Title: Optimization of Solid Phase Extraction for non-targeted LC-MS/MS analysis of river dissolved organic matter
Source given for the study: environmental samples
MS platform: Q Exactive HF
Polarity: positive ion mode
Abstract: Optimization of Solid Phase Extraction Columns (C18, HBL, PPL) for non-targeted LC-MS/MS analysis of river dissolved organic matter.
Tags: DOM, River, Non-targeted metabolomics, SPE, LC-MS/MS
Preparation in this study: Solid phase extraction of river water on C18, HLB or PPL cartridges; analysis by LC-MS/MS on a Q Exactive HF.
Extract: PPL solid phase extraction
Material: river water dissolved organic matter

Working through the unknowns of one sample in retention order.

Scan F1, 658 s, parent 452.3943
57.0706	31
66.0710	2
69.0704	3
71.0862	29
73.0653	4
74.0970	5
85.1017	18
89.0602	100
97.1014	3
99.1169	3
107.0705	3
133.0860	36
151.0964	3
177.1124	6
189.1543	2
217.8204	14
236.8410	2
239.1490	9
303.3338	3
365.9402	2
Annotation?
Tentatively CCCCCCCCCCCCCCOCCOCCOCCOCCOCCO or a related isomer (C24H50O6, [M+NH4]+). Likely class: Organooxygen compounds. Confidence 0.53.
Possible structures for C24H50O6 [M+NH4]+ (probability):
  0.53 CCCCCCCCCCCCCCOCCOCCOCCOCCOCCO
  0.47 not listed

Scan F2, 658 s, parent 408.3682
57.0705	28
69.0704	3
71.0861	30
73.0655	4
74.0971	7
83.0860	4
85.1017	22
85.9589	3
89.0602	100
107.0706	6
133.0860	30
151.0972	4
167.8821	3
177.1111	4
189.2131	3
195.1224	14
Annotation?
Tentatively 2-[2-[2-(2-tetradecoxyethoxy)ethoxy]ethoxy]ethanol, CCCCCCCCCCCCCCOCCOCCOCCOCCO or a related isomer (C22H46O5, [M+NH4]+). Likely class: Organooxygen compounds. Confidence 0.68.
Possible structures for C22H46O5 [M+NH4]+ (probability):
  0.68 2-[2-[2-(2-tetradecoxyethoxy)ethoxy]ethoxy]ethanol, CCCCCCCCCCCCCCOCCOCCOCCOCCO
  0.32 not listed

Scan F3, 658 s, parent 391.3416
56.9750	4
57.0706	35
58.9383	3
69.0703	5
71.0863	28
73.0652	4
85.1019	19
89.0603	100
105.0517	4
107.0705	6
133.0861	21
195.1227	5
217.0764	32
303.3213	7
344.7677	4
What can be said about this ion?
Tentatively 2-[2-[2-(2-tetradecoxyethoxy)ethoxy]ethoxy]ethanol, CCCCCCCCCCCCCCOCCOCCOCCOCCO or a related isomer (C22H46O5, [M+H]+). Likely class: Organooxygen compounds. Confidence 0.63.
Possible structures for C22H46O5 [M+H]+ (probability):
  0.63 2-[2-[2-(2-tetradecoxyethoxy)ethoxy]ethoxy]ethanol, CCCCCCCCCCCCCCOCCOCCOCCOCCO
  0.37 not listed

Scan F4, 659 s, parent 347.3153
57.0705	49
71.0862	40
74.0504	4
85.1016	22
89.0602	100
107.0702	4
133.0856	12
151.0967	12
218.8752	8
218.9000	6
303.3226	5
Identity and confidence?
[M+H]+ of C20H42O4; probably 2-[2-(2-tetradecoxyethoxy)ethoxy]ethanol, CCCCCCCCCCCCCCOCCOCCOCCO or a near isomer. Likely class: Organooxygen compounds. Confidence 0.71.
Possible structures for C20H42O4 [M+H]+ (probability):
  0.71 2-[2-(2-tetradecoxyethoxy)ethoxy]ethanol, CCCCCCCCCCCCCCOCCOCCOCCO
  0.29 not listed

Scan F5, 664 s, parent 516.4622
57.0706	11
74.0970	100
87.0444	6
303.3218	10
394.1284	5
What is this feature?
Tentative composition C30H62NO5+. This scan alone may not settle the call. Confidence 0.81.

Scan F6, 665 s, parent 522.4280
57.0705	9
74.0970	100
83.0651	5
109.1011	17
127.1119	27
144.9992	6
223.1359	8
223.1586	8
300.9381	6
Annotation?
Fragments with one fitting formula: 127.1119 C8H15O+, 109.1011 C8H13+.

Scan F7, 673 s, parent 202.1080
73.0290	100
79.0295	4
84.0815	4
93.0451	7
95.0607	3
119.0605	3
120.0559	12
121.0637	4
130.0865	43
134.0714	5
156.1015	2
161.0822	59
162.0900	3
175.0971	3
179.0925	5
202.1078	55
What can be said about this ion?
Tentative composition C9H16NO4+. Likely class: Carboxylic acids and derivatives. This scan alone may not settle the call. Confidence 0.89.

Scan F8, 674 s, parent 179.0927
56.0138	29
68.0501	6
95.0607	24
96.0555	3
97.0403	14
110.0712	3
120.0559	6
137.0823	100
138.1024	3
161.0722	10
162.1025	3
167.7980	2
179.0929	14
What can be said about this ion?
Precursor loses C2H2O to 137.0823. C8H11N4O+; most likely C8H10N4O as [M+H]+. No structure assigned. Confidence 0.88.

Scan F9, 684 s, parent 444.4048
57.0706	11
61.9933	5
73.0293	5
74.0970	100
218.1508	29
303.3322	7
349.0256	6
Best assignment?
Tentative composition C26H54NO4+. This scan alone may not settle the call. Confidence 0.74.

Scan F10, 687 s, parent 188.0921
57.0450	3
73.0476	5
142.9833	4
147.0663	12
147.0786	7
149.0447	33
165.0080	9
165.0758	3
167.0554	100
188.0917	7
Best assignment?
Likely siloxane background ion. Confidence 0.95.

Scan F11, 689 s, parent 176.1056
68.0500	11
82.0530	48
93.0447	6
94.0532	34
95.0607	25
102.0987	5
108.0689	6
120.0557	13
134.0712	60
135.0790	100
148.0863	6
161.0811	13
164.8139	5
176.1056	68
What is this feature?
Fragments with one fitting formula: 161.0811 C7H13O4+, 134.0712 C7H8N3+, 120.0557 C6H6N3+.

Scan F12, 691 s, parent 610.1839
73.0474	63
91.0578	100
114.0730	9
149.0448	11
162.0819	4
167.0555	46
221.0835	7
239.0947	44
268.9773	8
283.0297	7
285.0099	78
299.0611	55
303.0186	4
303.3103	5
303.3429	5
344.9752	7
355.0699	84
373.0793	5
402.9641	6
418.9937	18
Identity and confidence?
Likely siloxane background ion. Confidence 0.95.

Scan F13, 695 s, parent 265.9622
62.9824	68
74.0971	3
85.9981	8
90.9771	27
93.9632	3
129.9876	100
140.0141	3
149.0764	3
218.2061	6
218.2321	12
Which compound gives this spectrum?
Likely inorganic or metal-containing ion. Confidence 0.80.

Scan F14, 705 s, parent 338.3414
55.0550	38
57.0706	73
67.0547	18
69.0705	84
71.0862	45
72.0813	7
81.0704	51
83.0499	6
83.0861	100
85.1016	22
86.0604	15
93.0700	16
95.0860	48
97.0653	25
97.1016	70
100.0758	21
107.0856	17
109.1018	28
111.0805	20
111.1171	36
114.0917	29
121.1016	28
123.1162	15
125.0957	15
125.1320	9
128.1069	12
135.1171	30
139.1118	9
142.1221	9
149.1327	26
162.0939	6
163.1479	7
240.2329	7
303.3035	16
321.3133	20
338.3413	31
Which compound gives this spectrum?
Precursor loses H2O + NH3 to 303.3035. Likely the lipid FA 22:1 amide (C22H43NO, [M+H]+). Confidence 0.85.

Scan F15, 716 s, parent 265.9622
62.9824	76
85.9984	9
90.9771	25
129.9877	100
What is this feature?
Likely inorganic or metal-containing ion. Confidence 0.80.

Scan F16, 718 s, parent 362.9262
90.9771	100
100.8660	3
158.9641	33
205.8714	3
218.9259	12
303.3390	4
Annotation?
Likely inorganic or metal-containing ion. Confidence 0.65.
